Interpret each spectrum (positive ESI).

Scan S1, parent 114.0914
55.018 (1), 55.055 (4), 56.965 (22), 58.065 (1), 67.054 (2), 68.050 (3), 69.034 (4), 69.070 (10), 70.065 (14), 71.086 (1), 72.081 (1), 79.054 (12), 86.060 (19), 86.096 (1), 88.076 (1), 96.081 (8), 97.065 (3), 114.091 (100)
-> Ion formula C6H12NO+; adduct and structure open. Eluted at 20.7 min.
Candidates for C6H13NO2 [M+H-H2O]+, with the chance of each: Aminocaproic acid, NCCCCCC(=O)O, p=0.12; 5-amino-3-methylpentanoic acid, CC(CCN)CC(=O)O, p=0.03; other, p=0.85
Annotated peaks: 114.091 = C6H12NO+ (precursor); 97.065 = C6H9O+ (NH3 lost); 96.081 = C6H10N+ (H2O lost); 88.076 = C4H10NO+ (C2H2 lost); 86.096 = C5H12N+ (CO lost); 86.060 = C4H8NO+ (C2H4 lost); 79.054 = C6H7+ (H2O + NH3 lost); 72.081 = C4H10N+ (C2H2O lost); 70.065 = C4H8N+ (C2H4O lost); 69.070 = C5H9+ (CH3NO lost); 69.034 = C4H5O+ (C2H7N lost); 68.050 = C4H6N+ (C2H6O lost); 67.054 = C5H7+ (CH5NO lost); 58.065 = C3H8N+ (C3H4O lost); 55.055 = C4H7+ (C2H5NO lost); 55.018 = C3H3O+ (C3H9N lost)

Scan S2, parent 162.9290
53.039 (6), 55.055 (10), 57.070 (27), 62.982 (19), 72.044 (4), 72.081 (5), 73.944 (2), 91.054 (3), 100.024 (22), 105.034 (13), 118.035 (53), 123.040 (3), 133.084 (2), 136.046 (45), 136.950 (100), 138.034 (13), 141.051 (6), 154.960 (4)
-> No annotation. Eluted at 21.0 min.

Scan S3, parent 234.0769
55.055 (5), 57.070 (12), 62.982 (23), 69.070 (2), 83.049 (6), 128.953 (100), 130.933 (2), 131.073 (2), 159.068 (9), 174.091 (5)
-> Ion formula C7H17NNaO4S+; adduct and structure open. Another ion of the same compound would help confirm this. Some main peaks are unassigned, so the spectrum may be mixed. Eluted at 21.0 min.

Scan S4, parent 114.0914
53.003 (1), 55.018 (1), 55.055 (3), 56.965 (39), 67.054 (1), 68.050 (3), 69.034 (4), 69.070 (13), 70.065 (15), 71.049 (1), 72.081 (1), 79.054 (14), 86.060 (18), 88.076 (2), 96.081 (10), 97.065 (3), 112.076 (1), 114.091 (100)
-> Ion formula C6H12NO+; adduct and structure open. Eluted at 21.0 min.
Candidates for C6H13NO2 [M+H-H2O]+, with the chance of each: Aminocaproic acid, NCCCCCC(=O)O, p=0.12; 5-amino-3-methylpentanoic acid, CC(CCN)CC(=O)O, p=0.03; other, p=0.85
Annotated peaks: 114.091 = C6H12NO+ (precursor); 97.065 = C6H9O+ (NH3 lost); 96.081 = C6H10N+ (H2O lost); 88.076 = C4H10NO+ (C2H2 lost); 86.060 = C4H8NO+ (C2H4 lost); 79.054 = C6H7+ (H2O + NH3 lost); 70.065 = C4H8N+ (C2H4O lost); 69.070 = C5H9+ (CH3NO lost); 69.034 = C4H5O+ (C2H7N lost); 68.050 = C4H6N+ (C2H6O lost); 55.055 = C4H7+ (C2H5NO lost)

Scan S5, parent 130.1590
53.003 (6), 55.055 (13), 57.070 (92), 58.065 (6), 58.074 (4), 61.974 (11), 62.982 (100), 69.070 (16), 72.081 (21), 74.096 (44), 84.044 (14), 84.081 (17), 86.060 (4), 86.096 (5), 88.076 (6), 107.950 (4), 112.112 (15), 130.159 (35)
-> Ion formula C8H20N+; adduct and structure open. Eluted at 21.1 min.
Annotated peaks: 130.159 = C8H20N+ (precursor); 86.096 = C5H12N+ (C3H8 lost); 74.096 = C4H12N+ (C4H8 lost); 72.081 = C4H10N+ (C4H10 lost); 69.070 = C5H9+ (C3H11N lost); 58.065 = C3H8N+ (C5H12 lost); 57.070 = C4H9+ (C4H11N lost); 55.055 = C4H7+ (C4H13N lost)

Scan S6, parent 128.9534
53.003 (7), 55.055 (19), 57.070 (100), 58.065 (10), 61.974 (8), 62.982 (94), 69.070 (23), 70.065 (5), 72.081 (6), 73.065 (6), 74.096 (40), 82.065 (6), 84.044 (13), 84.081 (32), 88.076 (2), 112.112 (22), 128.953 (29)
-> Not annotated. Eluted at 21.2 min.

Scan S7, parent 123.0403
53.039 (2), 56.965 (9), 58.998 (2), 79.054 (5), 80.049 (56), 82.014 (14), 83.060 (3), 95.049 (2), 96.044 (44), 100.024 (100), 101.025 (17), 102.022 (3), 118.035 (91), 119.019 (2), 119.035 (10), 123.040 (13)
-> Probably not a sample metabolite as such: magnesium adduct ion, MgC4H7N2O+. Eluted at 21.3 min.

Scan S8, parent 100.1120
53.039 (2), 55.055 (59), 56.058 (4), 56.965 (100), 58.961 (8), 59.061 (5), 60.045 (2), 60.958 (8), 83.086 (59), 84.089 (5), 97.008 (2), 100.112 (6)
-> Ion formula C6H14N+; adduct and structure open. Class: Organonitrogen compounds. Eluted at 21.4 min.
Annotated peaks: 100.112 = C6H14N+ (precursor); 83.086 = C6H11+ (NH3 lost); 55.055 = C4H7+ (C2H7N lost)

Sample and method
Organism or sample type: Escherichia coli
MS platform: Exactive (Thermo Scientific)
Study design: Untargeted LC-MS metabolomics of Escherichia coli treated with eight antibacterial compounds, with blinded analysis to infer modes of action. An untreated control was followed over 4 h to show metabolome drift over time.
Data set: MetaboLights MTBLS464 - GNPS Untargeted Metabolomics To Ascertain Antibiotic Modes of Action
Accession: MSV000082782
